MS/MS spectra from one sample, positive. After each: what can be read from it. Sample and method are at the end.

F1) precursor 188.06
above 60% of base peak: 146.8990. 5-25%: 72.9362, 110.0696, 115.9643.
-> Reads as inorganic or metal-containing ion. This scan alone may not settle the call. Observed at 138 s.

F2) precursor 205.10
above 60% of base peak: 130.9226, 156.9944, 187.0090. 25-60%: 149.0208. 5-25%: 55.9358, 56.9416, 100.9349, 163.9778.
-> Reads as inorganic or metal-containing ion. This scan alone may not settle the call. Observed at 139 s.

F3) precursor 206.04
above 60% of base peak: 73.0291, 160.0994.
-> Reads as inorganic or metal-containing ion. This scan alone may not settle the call. Observed at 138 s.

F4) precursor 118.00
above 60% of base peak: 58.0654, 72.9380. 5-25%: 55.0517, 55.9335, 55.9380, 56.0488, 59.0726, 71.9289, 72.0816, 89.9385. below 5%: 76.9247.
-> Reads as inorganic or metal-containing ion. Observed at 139 s.

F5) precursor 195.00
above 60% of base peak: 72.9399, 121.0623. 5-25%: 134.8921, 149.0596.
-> Reads as inorganic or metal-containing ion. This scan alone may not settle the call. Observed at 139 s.

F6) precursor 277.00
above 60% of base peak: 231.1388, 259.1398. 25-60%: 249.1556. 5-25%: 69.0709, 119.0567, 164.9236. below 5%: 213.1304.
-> Reads as inorganic or metal-containing ion. This scan alone may not settle the call. Observed at 139 s.

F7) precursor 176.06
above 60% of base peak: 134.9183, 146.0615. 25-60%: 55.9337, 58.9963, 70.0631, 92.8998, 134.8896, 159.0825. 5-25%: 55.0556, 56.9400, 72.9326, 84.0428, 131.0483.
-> Reads as inorganic or metal-containing ion. This scan alone may not settle the call. Observed at 138 s.

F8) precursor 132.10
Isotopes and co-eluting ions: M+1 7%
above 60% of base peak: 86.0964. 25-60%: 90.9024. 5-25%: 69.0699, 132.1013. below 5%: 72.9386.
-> By mass alone: 86.0964 C5H12N+, 69.0699 C5H9+. Commonly read as 86.0964 (leucine or isoleucine immonium), though other structures fit. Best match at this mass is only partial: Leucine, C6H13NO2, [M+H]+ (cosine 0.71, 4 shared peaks). Observed at 139 s.

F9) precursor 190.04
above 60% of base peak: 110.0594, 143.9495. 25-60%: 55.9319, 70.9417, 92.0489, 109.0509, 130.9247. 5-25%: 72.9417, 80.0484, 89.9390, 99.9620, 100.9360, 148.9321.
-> Reads as inorganic or metal-containing ion. This scan alone may not settle the call. Observed at 138 s.

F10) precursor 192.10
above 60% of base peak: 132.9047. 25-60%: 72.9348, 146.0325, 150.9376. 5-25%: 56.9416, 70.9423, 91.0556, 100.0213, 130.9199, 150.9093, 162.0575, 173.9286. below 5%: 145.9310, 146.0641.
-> Reads as inorganic or metal-containing ion. This scan alone may not settle the call. Observed at 138 s.

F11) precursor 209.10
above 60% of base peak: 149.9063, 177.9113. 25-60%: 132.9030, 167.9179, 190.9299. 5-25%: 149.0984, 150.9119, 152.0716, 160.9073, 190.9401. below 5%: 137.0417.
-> Reads as inorganic or metal-containing ion. Observed at 139 s.

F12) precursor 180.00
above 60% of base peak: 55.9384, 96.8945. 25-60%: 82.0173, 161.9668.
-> Reads as inorganic or metal-containing ion. This scan alone may not settle the call. Observed at 139 s.

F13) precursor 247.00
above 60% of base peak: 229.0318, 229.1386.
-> Reads as inorganic or metal-containing ion. This scan alone may not settle the call. Observed at 137 s.

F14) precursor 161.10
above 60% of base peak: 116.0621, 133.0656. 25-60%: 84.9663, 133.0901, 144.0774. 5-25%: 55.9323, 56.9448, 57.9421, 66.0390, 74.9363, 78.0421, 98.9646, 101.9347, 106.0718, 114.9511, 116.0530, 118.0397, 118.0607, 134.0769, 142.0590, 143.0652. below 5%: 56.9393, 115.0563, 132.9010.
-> Reads as inorganic or metal-containing ion. This scan alone may not settle the call. Observed at 139 s.

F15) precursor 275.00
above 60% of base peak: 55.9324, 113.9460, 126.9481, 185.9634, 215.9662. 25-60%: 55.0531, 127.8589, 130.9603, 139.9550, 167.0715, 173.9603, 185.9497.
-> Reads as inorganic or metal-containing ion. This scan alone may not settle the call. Observed at 137 s.

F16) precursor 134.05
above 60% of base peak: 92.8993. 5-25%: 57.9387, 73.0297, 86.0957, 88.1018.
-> Reads as inorganic or metal-containing ion. This scan alone may not settle the call. Observed at 138 s.

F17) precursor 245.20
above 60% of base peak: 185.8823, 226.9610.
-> Reads as inorganic or metal-containing ion. This scan alone may not settle the call. Observed at 140 s.

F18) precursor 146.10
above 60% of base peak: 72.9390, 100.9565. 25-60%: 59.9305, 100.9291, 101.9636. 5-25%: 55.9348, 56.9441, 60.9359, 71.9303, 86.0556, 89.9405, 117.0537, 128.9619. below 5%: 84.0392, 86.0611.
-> Reads as inorganic or metal-containing ion. Observed at 138 s.

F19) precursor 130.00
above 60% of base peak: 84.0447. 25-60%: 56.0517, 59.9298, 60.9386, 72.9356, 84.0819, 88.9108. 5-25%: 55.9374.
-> Reads as inorganic or metal-containing ion. This scan alone may not settle the call. Observed at 139 s.

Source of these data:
Species: Mus musculus
MS platform: ABI Sciex 5600 TripleTOF
Preparation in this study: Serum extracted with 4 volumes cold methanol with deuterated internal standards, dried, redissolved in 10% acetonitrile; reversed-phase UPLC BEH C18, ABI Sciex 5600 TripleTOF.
Genotype: wild type
Material: serum
Treatment: none (chow diet)
Run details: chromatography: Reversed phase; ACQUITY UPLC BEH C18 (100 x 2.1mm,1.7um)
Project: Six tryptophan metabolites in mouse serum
